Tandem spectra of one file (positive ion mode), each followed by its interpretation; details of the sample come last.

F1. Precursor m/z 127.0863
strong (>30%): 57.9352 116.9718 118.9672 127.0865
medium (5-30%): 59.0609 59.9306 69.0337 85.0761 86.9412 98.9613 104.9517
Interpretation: C6H11N2O+; most likely C6H10N2O as [M+H]+. No structure assigned. Some main peaks are unassigned, so the spectrum may be mixed. tR 11.0 min.

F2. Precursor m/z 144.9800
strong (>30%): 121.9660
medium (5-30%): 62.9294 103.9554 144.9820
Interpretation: Reads as inorganic or metal-containing ion. This scan alone may not settle the call. (p = 0.78). tR 11.0 min.

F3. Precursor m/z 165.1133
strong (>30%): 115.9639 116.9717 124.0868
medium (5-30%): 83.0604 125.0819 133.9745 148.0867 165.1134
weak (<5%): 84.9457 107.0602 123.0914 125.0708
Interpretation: Tentative composition C8H13N4+. This scan alone may not settle the call. Some main peaks are unassigned, so the spectrum may be mixed. tR 11.1 min.

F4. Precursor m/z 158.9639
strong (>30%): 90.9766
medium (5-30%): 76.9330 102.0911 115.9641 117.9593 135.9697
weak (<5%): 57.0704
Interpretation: Reads as inorganic or metal-containing ion. (p = 0.80). tR 11.2 min.

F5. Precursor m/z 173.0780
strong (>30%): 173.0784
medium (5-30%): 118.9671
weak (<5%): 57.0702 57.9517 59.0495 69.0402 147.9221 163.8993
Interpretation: By mass alone: 59.0495 C3H7O+, 57.0702 C4H9+. Formula: undetermined. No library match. tR 11.2 min.

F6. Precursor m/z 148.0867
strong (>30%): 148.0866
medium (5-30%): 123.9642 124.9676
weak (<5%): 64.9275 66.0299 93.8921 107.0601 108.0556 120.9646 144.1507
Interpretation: Tentative composition C8H10N3+. tR 11.2 min.

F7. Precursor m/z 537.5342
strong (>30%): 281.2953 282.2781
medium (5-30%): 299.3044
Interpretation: [M+H]+ of C34H68N2O2; probably N-[2-(hexadecanoylamino)ethyl]hexadecanamide, CCCCCCCCCCCCCCCC(=O)NCCNC(=O)CCCCCCCCCCCCCCC or a near isomer. Class: Fatty Acyls. (p = 0.73). tR 11.2 min.
Possible structures for C34H68N2O2 [M+H]+ (probability): N-[2-(hexadecanoylamino)ethyl]hexadecanamide, CCCCCCCCCCCCCCCC(=O)NCCNC(=O)CCCCCCCCCCCCCCC: 0.73; 2-hexyl-N-[2-(2-hexyldecanoylamino)ethyl]decanamide, CCCCCCCCC(CCCCCC)C(=O)NCCNC(=O)C(CCCCCC)CCCCCCCC: 0.04; none of these: 0.23
Peak assignments: 281.2953: C18H37N2+; 282.2781: C18H36NO+; 299.3044: C18H39N2O+

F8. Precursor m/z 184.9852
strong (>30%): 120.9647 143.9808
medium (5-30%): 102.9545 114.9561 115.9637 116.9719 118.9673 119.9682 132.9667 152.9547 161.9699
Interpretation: Reads as inorganic or metal-containing ion. (p = 0.80). tR 11.2 min.

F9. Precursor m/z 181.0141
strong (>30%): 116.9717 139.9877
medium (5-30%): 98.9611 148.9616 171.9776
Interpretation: Reads as inorganic or metal-containing ion. (p = 0.80). tR 11.3 min.

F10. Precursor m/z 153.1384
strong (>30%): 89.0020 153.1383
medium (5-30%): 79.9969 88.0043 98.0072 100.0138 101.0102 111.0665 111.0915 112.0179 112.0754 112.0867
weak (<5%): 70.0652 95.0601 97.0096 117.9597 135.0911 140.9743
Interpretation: The ion is C9H17N2+. This scan alone may not settle the call. tR 11.3 min.

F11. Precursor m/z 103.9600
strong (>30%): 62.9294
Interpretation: Reads as inorganic or metal-containing ion. This scan alone may not settle the call. (p = 0.78). tR 11.3 min.

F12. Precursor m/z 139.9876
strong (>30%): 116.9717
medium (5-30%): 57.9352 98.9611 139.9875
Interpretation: Reads as inorganic or metal-containing ion. (p = 0.80). tR 11.3 min.

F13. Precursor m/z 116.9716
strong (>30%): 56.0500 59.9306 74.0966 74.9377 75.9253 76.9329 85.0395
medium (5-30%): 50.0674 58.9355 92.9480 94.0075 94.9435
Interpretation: Reads as inorganic or metal-containing ion. (p = 0.80). tR 11.4 min.

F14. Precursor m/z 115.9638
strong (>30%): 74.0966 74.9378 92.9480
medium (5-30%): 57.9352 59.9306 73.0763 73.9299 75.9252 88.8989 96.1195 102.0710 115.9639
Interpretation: Reads as inorganic or metal-containing ion. (p = 0.80). tR 11.4 min.

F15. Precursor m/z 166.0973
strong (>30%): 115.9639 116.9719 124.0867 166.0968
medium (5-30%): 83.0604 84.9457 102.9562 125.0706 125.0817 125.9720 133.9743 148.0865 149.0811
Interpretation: The ion is C8H12N3O+. This scan alone may not settle the call. Some main peaks are unassigned, so the spectrum may be mixed. tR 11.5 min.

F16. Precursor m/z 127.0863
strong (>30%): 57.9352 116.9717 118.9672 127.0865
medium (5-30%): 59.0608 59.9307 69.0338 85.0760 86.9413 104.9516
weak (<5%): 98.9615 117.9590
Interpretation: C6H11N2O+; most likely C6H10N2O as [M+H]+. No structure assigned. Some main peaks are unassigned, so the spectrum may be mixed. tR 11.5 min.

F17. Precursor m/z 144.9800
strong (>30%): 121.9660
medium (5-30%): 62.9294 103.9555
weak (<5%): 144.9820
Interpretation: Reads as inorganic or metal-containing ion. This scan alone may not settle the call. (p = 0.73). tR 11.5 min.

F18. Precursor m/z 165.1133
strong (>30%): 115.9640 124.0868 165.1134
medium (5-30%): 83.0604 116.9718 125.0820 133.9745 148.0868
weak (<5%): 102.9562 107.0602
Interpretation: The ion is C8H13N4+. This scan alone may not settle the call. Some main peaks are unassigned, so the spectrum may be mixed. tR 11.6 min.

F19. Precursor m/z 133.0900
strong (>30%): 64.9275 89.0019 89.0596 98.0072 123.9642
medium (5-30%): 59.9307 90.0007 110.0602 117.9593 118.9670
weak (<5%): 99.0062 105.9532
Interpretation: Formula: undetermined. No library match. tR 11.7 min.

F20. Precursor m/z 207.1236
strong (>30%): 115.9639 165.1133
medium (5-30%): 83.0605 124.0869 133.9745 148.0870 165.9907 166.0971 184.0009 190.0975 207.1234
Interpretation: The ion is C10H15N4O+. Some main peaks are unassigned, so the spectrum may be mixed. tR 11.7 min.

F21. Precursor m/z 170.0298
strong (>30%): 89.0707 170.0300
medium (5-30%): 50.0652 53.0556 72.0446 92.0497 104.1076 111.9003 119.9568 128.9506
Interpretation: Formula: undetermined. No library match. tR 11.7 min.

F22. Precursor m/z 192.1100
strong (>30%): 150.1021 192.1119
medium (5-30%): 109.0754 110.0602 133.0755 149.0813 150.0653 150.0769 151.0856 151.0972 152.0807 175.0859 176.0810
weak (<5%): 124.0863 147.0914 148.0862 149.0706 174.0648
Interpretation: By mass alone: 150.1021 C8H12N3+, 148.0862 C8H10N3+, 124.0863 C6H10N3+, 110.0602 C6H8NO+, 109.0754 C6H9N2+. Formula: undetermined. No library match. tR 11.7 min.

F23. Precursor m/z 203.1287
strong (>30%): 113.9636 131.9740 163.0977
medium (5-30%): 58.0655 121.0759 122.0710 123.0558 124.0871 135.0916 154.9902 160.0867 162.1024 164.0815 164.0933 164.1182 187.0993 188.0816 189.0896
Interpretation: The ion is C11H15N4+. This scan alone may not settle the call. Some main peaks are unassigned, so the spectrum may be mixed. tR 11.7 min.

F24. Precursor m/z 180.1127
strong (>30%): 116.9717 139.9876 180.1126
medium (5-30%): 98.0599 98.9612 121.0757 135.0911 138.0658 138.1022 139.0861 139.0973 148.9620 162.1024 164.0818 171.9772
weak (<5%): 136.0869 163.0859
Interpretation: The ion is C9H14N3O+. This scan alone may not settle the call. Some main peaks are unassigned, so the spectrum may be mixed. tR 11.7 min.

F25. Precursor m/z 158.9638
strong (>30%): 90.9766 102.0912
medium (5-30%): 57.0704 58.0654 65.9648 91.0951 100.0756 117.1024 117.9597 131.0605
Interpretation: Reads as inorganic or metal-containing ion. This scan alone may not settle the call. (p = 0.78). tR 11.7 min.

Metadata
Sample origin: Mus musculus
Mass spectrometer: Q Exactive
Preparation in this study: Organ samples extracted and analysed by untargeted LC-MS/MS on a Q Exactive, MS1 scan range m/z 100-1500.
Sample: material: heart; sex: female
Dataset: ABX 3D Mouse Plates 22-28
